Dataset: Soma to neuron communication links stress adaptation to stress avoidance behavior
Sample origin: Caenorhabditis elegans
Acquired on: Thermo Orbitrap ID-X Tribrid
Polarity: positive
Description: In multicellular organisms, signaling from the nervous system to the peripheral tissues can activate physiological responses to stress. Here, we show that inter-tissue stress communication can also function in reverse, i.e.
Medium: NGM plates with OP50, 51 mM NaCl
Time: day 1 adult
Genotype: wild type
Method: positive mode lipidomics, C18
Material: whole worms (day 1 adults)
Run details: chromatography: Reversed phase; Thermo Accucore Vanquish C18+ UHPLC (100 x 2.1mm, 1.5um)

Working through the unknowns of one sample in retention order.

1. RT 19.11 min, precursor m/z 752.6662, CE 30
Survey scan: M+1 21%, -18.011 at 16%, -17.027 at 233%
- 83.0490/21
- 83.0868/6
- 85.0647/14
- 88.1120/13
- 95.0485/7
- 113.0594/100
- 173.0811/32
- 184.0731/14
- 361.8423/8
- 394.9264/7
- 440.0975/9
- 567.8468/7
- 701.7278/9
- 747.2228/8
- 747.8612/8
Tentative composition C46H88NO6+.

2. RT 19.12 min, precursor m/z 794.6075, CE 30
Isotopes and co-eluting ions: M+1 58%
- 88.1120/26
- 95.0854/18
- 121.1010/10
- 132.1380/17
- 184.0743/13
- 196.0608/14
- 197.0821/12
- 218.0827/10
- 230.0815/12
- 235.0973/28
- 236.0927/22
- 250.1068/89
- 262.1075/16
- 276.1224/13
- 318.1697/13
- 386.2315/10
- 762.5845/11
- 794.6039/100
Fragments with one fitting formula: 132.1380 C7H18NO+, 121.1010 C9H13+, 95.0854 C7H11+, 88.1120 C5H14N+. No formula scored well. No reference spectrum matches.

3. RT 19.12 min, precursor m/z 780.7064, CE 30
- 95.0853/8 = C7H11+
- 102.1273/9
- 107.0855/3
- 109.1010/8 = C8H13+
- 118.1228/4
- 121.1013/4
- 123.1165/6 = C9H15+
- 135.1166/6 = C10H15+
- 147.1169/3
- 149.1324/8 = C11H17+
- 163.1476/4 = C12H19+
- 177.1637/4
- 182.0809/100 = C9H12NO3+
- 183.0847/3
- 189.1641/3
- 203.1795/3
- 236.1290/4
- 248.1281/8 = C14H18NO3+
Tentative composition C48H94NO6+. A better scan would help confirm this. Estimated probability 0.76. The spectrum may be mixed.

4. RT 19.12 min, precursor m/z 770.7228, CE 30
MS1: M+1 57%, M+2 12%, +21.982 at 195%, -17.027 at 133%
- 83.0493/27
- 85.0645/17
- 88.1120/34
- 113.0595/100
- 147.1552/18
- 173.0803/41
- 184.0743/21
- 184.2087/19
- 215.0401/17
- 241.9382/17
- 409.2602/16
Fragments with one fitting formula: 173.0803 C8H13O4+, 113.0595 C6H9O2+, 88.1120 C5H14N+, 85.0645 C5H9O+, 83.0493 C5H7O+. No formula scored well. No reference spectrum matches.

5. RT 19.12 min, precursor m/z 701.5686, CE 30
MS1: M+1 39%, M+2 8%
- 77.9521/7
- 78.0714/6
- 85.0642/3 = C5H9O+
- 89.0592/7
- 94.1256/3
- 102.0126/3
- 133.0850/5
- 174.7858/3
- 309.7840/3
- 409.3304/7 = C25H45O4+
- 411.3462/4 = C25H47O4+
- 431.3152/4
- 577.5175/11 = C37H69O4+ (loss of C5H9NaO2)
- 599.5018/7 = C39H67O4+ (loss of C3H11NaO2)
- 701.5679/100 = precursor
Tentative composition C42H78NaO6+.

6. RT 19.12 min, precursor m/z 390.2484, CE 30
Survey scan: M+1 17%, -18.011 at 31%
- 57.0698/10 = C4H9+
- 60.0810/4 = C3H10N+
- 66.9489/4
- 71.0856/15 = C5H11+
- 74.0967/5 = C4H12N+
- 88.1121/17 = C5H14N+
- 115.9864/4
- 121.1015/4 = C9H13+
- 149.0230/100 = C8H5O3+
- 167.0338/11 = C8H7O4+
- 299.1607/5
Tentative composition C19H36NO7+. Another ion of the same compound would help confirm this. Estimated probability 0.74.

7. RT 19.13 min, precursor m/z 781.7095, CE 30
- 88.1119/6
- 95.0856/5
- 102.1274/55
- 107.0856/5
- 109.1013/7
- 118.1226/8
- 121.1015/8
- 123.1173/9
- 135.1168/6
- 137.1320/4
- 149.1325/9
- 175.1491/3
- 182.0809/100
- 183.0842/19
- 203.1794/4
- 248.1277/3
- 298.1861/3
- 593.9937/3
Tentative composition C48H94NO6+. The selected precursor is its M+1 isotope peak. Estimated probability 0.76. The spectrum may be mixed.

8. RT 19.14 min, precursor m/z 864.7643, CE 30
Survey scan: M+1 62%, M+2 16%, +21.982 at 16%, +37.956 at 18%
- 95.0853/34 = C7H11+
- 109.1013/24 = C8H13+
- 111.1169/12 = C8H15+
- 121.1012/10 = C9H13+
- 123.1169/20 = C9H15+
- 135.1164/12 = C10H15+
- 137.1325/11 = C10H17+
- 184.0739/12
- 263.2380/19
- 325.2757/9
- 547.4736/18
- 549.4880/100 = C35H65O4+
- 550.4983/11
- 561.4854/95 = C36H65O4+
- 563.5069/11
- 587.5023/82
- 588.5153/9
- 601.5189/11
Tentative composition C53H102NO7+.

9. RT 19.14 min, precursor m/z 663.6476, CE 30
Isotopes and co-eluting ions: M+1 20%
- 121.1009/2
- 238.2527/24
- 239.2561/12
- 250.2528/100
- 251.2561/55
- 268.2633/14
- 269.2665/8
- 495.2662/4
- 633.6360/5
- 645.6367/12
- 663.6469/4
Probably Cer 43:2;O2, C43H83NO3, as [M+H]+. The selected precursor is its M+1 isotope peak. Estimated probability 0.90.

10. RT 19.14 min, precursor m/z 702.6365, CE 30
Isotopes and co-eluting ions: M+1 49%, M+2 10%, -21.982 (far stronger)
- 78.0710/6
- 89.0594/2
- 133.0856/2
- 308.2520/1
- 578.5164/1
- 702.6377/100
Composition C43H85NNaO4+; not identified further. Another ion of the same compound would help confirm this.

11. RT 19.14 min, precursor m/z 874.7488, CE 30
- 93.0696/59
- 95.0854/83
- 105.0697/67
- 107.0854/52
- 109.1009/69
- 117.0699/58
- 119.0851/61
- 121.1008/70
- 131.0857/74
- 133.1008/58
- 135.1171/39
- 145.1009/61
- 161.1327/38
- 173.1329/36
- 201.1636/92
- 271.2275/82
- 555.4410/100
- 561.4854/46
Fragments with one fitting formula: 145.1009 C11H13+, 133.1008 C10H13+, 131.0857 C10H11+, 121.1008 C9H13+, 119.0851 C9H11+, 117.0699 C9H9+, 109.1009 C8H13+, 107.0854 C8H11+, 105.0697 C8H9+, 95.0854 C7H11+, 93.0696 C7H9+. No formula scored well. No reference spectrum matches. The spectrum may be mixed.

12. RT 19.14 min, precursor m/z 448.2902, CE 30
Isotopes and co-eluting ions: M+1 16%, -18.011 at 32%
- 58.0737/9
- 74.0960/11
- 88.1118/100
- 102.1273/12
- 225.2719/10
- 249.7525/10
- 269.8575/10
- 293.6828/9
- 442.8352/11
Fragments with one fitting formula: 102.1273 C6H16N+, 88.1118 C5H14N+, 74.0960 C4H12N+. Formula candidates: C22H42NO8+, score 0.55. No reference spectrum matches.

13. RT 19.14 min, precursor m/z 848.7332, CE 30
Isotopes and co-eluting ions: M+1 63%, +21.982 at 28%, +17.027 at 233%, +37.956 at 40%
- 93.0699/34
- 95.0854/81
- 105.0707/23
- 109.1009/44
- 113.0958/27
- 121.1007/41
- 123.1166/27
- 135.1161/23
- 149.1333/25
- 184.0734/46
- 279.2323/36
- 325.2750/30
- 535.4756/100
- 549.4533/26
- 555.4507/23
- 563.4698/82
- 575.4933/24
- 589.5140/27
Fragments with one fitting formula: 135.1161 C10H15+, 123.1166 C9H15+, 121.1007 C9H13+, 113.0958 C7H13O+, 109.1009 C8H13+, 95.0854 C7H11+, 93.0699 C7H9+. No formula scored well. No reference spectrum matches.

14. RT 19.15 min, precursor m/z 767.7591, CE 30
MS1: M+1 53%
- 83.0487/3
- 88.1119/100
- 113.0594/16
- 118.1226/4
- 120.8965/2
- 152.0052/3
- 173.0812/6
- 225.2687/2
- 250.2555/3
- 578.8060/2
Fragments with one fitting formula: 113.0594 C6H9O2+, 88.1119 C5H14N+. No formula scored well. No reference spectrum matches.

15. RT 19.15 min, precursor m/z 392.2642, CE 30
- 57.0698/11 = C4H9+
- 71.0811/2
- 71.0853/13 = C5H11+
- 72.0889/4
- 79.8743/3
- 85.8734/3
- 88.1119/11 = C5H14N+
- 97.0650/3
- 149.0230/100 = C8H5O3+
- 150.0265/40
- 167.0343/9 = C8H7O4+
- 168.0374/7
- 190.1018/2
Tentative composition C19H38NO7+. Another ion of the same compound would help confirm this. Estimated probability 0.67. The spectrum may be mixed.

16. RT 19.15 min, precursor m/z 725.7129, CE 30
- 88.1122/28 = C5H14N+
- 238.2537/19
- 250.2523/100 = C17H32N+
- 611.3500/10
- 644.6285/20
- 662.6390/12
A weak lead: Cer 45:1;O3, C45H89NO4, [M+NH4]+. A better scan would help confirm this. Estimated probability 0.67. The spectrum may be mixed.

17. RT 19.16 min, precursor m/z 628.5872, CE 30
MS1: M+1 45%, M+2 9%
- 83.0491/21 = C5H7O+
- 85.0645/10 = C5H9O+
- 88.1121/7
- 89.0597/18
- 95.0497/5 = C6H7O+
- 113.0594/100 = C6H9O2+
- 133.0859/19
- 145.1233/4
- 173.0808/40 = C8H13O4+
- 485.8251/4
Tentative composition C38H78NO5+. Estimated probability 0.79.

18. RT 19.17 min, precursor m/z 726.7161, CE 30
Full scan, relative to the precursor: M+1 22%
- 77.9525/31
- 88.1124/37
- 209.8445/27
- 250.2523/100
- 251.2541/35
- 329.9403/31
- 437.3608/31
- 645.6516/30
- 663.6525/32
A weak lead: Cer 45:1;O3, C45H89NO4, [M+NH4]+. The selected precursor is its M+1 isotope peak. Estimated probability 0.67.

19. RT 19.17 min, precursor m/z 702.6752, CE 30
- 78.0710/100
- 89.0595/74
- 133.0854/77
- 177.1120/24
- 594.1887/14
Fragments with one fitting formula: 133.0854 C6H13O3+, 89.0595 C4H9O2+. No formula scored well. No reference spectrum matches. The spectrum may be mixed.

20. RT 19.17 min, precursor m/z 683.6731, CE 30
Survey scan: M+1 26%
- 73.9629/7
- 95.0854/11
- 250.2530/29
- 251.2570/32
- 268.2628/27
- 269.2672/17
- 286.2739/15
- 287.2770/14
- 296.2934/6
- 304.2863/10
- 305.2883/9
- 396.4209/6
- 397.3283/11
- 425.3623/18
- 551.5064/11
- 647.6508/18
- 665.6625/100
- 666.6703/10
Losses from the precursor: H2O to 665.6625, 2 H2O to 647.6508. Fragments with one fitting formula: 95.0854 C7H11+. No formula scored well. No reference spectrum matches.

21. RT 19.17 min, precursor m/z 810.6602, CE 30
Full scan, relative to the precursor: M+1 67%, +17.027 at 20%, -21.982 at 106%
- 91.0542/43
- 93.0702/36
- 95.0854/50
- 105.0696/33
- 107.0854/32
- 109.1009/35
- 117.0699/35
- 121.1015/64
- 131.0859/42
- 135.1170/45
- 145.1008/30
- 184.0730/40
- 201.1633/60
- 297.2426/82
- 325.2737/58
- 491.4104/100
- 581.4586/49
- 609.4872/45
Fragments with one fitting formula: 145.1008 C11H13+, 135.1170 C10H15+, 117.0699 C9H9+, 109.1009 C8H13+, 107.0854 C8H11+, 105.0696 C8H9+, 95.0854 C7H11+, 91.0542 C7H7+. No formula scored well. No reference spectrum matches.

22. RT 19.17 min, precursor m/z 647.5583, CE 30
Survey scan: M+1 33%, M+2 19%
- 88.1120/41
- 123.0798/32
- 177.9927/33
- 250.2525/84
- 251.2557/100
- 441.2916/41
Composition C39H76NaO5+; not identified further. Another ion of the same compound would help confirm this.

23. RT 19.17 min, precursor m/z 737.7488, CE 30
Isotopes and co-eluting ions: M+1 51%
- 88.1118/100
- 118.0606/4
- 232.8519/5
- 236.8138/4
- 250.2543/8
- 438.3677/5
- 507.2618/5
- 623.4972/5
Fragments with one fitting formula: 88.1118 C5H14N+. Formula candidates: C47H97N2O3+, score 0.42. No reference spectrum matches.

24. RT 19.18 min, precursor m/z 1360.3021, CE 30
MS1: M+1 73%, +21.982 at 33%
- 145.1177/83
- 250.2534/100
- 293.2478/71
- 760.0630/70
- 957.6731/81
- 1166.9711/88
Tentative composition C86H171N2O8+. Another ion of the same compound would help confirm this.

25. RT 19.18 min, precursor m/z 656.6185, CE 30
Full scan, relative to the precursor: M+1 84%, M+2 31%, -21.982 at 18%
- 78.9068/42
- 83.0856/83 = C6H11+
- 88.1121/83
- 95.0857/61 = C7H11+
- 109.1012/100 = C8H13+
- 123.1170/52 = C9H15+
- 160.1010/44
- 236.1507/49
- 243.2082/53
- 279.2313/53 = C18H31O2+
- 337.0365/46
- 362.8276/50
- 645.3018/52
Tentative composition C40H82NO5+. Estimated probability 0.80.
